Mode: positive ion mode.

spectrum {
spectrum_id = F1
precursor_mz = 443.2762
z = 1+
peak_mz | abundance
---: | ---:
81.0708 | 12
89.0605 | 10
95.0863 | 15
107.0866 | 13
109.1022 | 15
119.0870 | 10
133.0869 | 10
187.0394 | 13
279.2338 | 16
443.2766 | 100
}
Ion formula probably C25H40NaO5+. This scan alone may not settle the call. Elutes at 300 s.

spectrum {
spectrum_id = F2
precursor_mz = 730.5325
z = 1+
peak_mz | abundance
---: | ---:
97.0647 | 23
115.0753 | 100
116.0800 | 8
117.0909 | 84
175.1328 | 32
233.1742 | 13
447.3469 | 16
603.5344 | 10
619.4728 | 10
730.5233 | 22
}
Likely formula C36H72O13 ([M+NH4]+, ion C36H76NO13+). This scan alone may not settle the call. Confidence 0.72. Elutes at 302 s.
Fragment ions: 97.0647 = C6H9O+; 115.0753 = C6H11O2+; 117.0909 = C6H13O2+; 175.1328 = C9H19O3+; 233.1742 = C12H25O4+; 730.5233 = C36H76NO13+ precursor

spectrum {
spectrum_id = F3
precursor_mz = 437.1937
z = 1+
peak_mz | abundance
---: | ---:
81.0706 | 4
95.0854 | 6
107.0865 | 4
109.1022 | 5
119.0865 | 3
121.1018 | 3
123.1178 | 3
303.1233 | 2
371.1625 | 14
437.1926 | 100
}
Ion formula probably C24H30NaO6+. Confidence 0.59. Elutes at 302 s.
Fragment ions: 81.0706 = C6H9+; 95.0854 = C7H11+; 107.0865 = C8H11+; 121.1018 = C9H13+; 303.1233 = C17H19O5+; 437.1926 = C24H30NaO6+ precursor

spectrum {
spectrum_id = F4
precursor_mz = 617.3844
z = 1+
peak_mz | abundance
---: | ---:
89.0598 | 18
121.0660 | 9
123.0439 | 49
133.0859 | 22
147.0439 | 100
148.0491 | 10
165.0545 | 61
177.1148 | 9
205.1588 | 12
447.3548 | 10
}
Ion formula probably C39H53O6+. Confidence 0.81. Elutes at 302 s.
Fragment ions: 123.0439 = C7H7O2+; 147.0439 = C9H7O2+; 165.0545 = C9H9O3+; 205.1588 = C14H21O+

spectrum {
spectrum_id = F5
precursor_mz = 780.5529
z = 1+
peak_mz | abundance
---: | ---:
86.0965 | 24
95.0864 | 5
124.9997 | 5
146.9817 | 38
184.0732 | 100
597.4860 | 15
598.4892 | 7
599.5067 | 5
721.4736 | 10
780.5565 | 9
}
Likely the lipid PC 36:5 (C44H78NO8P, [M+H]+). Confidence 0.81. Elutes at 303 s.
Fragment ions: 86.0965 = C5H12N+; 95.0864 = C7H11+; 124.9997 = C2H6O4P+; 184.0732 = C5H15NO4P+; 780.5565 = C44H79NO8P+ precursor

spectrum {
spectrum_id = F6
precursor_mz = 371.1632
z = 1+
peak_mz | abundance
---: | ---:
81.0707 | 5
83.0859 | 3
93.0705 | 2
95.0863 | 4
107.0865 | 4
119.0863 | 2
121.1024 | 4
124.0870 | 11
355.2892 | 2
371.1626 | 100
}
Fragments with one fitting formula: 124.0870 C6H10N3+, 119.0863 C9H11+, 93.0705 C7H9+, 83.0859 C6H11+. Formula: undetermined. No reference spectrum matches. Elutes at 303 s.

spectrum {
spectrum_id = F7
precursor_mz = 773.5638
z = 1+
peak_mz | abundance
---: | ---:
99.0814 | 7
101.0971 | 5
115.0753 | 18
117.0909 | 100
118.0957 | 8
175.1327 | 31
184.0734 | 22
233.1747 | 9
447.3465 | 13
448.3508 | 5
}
Tentatively CC(O)COC(C)COC(C)COC(C)COC(C)COC(C)COC(C)COC(C)COC(C)COC(C)COC(C)COC(C)COC(C)CO (C39H80O14, [M+H]+). Class: Organooxygen compounds. Confidence 0.64. Elutes at 304 s.
Fragment ions: 99.0814 = C6H11O+; 115.0753 = C6H11O2+; 117.0909 = C6H13O2+; 175.1327 = C9H19O3+; 184.0734 = C9H12O4+•; 233.1747 = C12H25O4+
Candidates for C39H80O14 [M+H]+, with the chance of each: CC(O)COC(C)COC(C)COC(C)COC(C)COC(C)COC(C)COC(C)COC(C)COC(C)COC(C)COC(C)COC(C)CO, p=0.64; not listed, p=0.36

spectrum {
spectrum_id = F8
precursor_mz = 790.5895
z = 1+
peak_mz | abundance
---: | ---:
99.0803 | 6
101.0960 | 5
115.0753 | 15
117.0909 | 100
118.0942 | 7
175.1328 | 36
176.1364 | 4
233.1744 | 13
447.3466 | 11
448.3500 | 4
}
Likely CC(O)COC(C)COC(C)COC(C)COC(C)COC(C)COC(C)COC(C)COC(C)COC(C)COC(C)COC(C)COC(C)CO (C39H80O14, [M+NH4]+). Class: Organooxygen compounds. Confidence 0.76. Elutes at 305 s.
Fragment ions: 99.0803 = C6H11O+; 101.0960 = C6H13O+; 115.0753 = C6H11O2+; 117.0909 = C6H13O2+; 175.1328 = C9H19O3+; 233.1744 = C12H25O4+
Candidates for C39H80O14 [M+NH4]+, with the chance of each: CC(O)COC(C)COC(C)COC(C)COC(C)COC(C)COC(C)COC(C)COC(C)COC(C)COC(C)COC(C)COC(C)CO, p=0.76; not listed, p=0.24

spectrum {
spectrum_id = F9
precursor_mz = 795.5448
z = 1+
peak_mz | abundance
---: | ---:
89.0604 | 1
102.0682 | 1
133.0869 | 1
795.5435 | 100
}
Tentatively CC(O)COC(C)COC(C)COC(C)COC(C)COC(C)COC(C)COC(C)COC(C)COC(C)COC(C)COC(C)COC(C)CO (C39H80O14, [M+Na]+). Class: Organooxygen compounds. Another ion of the same compound would help confirm this. Confidence 0.59. Elutes at 305 s.
Fragment ions: 89.0604 = C4H9O2+; 133.0869 = C6H13O3+; 795.5435 = C39H80NaO14+ precursor

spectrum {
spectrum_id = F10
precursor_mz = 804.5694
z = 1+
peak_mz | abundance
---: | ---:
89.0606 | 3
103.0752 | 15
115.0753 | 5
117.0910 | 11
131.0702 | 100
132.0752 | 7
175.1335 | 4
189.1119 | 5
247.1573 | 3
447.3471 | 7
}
Likely formula C39H78O15 ([M+NH4]+, ion C39H82NO15+). Confidence 0.76. Elutes at 305 s.
Fragment ions: 103.0752 = C5H11O2+; 115.0753 = C6H11O2+; 117.0910 = C6H13O2+; 131.0702 = C6H11O3+; 175.1335 = C9H19O3+; 189.1119 = C9H17O4+
Candidates for C39H78O15 [M+NH4]+, with the chance of each: CC(O)COC(C)COC(C)COC(C)COC(C)COC(C)COC(C)COC(C)COC(C)COC(C)COC(C)COC(C)COC(C)C(=O)O (in silico), p=0.07; CC(O)COC(C)COC(C)COC(C)COC(C)COC(C)COC(C)COC(C)COC(C)COC(C)COC(C)COC(C)COCCC(=O)O, p=0.06; not listed, p=0.87

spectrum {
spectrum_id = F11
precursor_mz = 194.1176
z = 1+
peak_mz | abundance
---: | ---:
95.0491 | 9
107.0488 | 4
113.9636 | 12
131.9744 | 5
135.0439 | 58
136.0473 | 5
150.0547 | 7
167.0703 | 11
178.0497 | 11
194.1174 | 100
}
Likely formula C11H15NO2 ([M+H]+, ion C11H16NO2+). Confidence 0.72. Elutes at 306 s.
Fragment ions: 95.0491 = C6H7O+; 107.0488 = C7H7O+; 135.0439 = C8H7O2+; 150.0547 = C8H8NO2+; 194.1174 = C11H16NO2+ precursor

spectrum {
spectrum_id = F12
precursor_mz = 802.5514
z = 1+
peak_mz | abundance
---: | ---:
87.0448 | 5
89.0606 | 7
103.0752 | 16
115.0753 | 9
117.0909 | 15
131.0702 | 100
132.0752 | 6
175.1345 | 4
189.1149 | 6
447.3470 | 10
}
Fragments with one fitting formula: 131.0702 C6H11O3+, 117.0909 C6H13O2+, 115.0753 C6H11O2+, 103.0752 C5H11O2+. Formula: undetermined. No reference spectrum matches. Elutes at 309 s.

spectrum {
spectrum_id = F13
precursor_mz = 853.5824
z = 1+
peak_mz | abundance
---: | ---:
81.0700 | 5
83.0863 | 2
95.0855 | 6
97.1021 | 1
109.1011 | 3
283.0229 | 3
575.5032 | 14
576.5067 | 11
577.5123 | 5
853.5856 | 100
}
Ion formula probably C42H86NaO15+. Another ion of the same compound would help confirm this. Confidence 0.80. Elutes at 310 s.
Fragment ions: 81.0700 = C6H9+; 83.0863 = C6H11+; 95.0855 = C7H11+; 97.1021 = C7H13+; 109.1011 = C8H13+; 853.5856 = C42H86NaO15+ precursor

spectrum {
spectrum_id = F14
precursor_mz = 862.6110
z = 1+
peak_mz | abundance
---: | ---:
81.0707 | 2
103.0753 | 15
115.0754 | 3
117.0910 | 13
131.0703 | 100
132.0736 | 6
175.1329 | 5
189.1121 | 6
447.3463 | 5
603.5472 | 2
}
Ion formula probably C42H88NO16+. Confidence 0.57. Elutes at 311 s.
Fragment ions: 103.0753 = C5H11O2+; 117.0910 = C6H13O2+; 131.0703 = C6H11O3+; 175.1329 = C9H19O3+; 189.1121 = C9H17O4+; 447.3463 = C28H47O4+
Candidates for C42H84O16 [M+NH4]+, with the chance of each: CC(O)COC(C)COC(C)COC(C)COC(C)COC(C)COC(C)COC(C)COC(C)COC(C)COC(C)COC(C)COC(C)COC(C)C(=O)O (in silico), p=0.08; CC(O)COC(C)COC(C)COC(C)COC(C)COC(C)COC(C)COC(C)COC(C)COC(C)COC(C)COC(C)COC(C)COCCC(=O)O, p=0.05; not listed, p=0.87

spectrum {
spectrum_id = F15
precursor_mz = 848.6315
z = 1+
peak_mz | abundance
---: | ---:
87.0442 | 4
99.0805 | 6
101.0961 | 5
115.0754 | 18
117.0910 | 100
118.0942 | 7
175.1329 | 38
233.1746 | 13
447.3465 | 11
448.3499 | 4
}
Likely CC(O)COC(C)COC(C)COC(C)COC(C)COC(C)COC(C)COC(C)COC(C)COC(C)COC(C)COC(C)COC(C)COC(C)CO (C42H86O15, [M+NH4]+). Class: Organooxygen compounds. Confidence 0.78. Elutes at 312 s.
Fragment ions: 99.0805 = C6H11O+; 101.0961 = C6H13O+; 115.0754 = C6H11O2+; 117.0910 = C6H13O2+; 175.1329 = C9H19O3+; 233.1746 = C12H25O4+; 447.3465 = C28H47O4+
Candidates for C42H86O15 [M+NH4]+, with the chance of each: CC(O)COC(C)COC(C)COC(C)COC(C)COC(C)COC(C)COC(C)COC(C)COC(C)COC(C)COC(C)COC(C)COC(C)CO, p=0.78; not listed, p=0.22

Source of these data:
Source: Zea mays with Bacillus subtilis
MS platform: Q-Exactive
Study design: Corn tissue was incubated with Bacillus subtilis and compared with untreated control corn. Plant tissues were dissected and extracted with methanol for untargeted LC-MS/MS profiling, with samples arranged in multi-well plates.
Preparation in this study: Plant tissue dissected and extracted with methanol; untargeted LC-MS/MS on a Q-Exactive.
Sample: treatment: Bacillus subtilis inoculation; material: corn plant tissue; extract: methanol
Title: Corn-Bacillus Interaction V
MassIVE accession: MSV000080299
